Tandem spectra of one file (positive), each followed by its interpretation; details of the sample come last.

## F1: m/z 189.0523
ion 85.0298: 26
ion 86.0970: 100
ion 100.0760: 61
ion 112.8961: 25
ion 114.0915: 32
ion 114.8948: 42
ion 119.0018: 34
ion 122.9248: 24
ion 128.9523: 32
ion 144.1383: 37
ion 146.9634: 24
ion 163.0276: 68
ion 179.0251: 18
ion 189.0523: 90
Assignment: Low-mass fragments fit 85.0298 C4H5O2+. Formula: undetermined. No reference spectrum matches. Elutes at 27 s.

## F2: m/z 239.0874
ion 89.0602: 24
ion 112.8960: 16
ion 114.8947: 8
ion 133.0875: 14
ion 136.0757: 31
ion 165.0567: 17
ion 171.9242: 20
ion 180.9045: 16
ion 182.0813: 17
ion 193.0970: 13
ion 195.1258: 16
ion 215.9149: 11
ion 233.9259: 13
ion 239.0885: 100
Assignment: The ion is C10H16NaO5+. Another ion of the same compound would help confirm this. Some main peaks are unassigned, so the spectrum may be mixed. Elutes at 32 s.

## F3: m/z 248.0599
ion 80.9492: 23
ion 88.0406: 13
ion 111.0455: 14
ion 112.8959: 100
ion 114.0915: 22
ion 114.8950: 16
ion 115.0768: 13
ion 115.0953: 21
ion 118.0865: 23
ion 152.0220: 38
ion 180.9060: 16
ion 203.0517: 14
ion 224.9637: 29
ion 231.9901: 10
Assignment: Low-mass fragments fit 118.0865 C5H12NO2+, 88.0406 C3H6NO2+. Formula: undetermined. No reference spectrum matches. Elutes at 28 s.

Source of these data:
Species: Homo sapiens
Instrument: Q Exactive
Preparation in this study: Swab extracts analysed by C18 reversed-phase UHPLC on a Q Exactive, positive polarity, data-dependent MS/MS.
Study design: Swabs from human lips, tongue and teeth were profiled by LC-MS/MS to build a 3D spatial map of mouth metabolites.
Material: mouth swab
Method: C18 RP-UHPLC, Q Exactive, positive mode
Study: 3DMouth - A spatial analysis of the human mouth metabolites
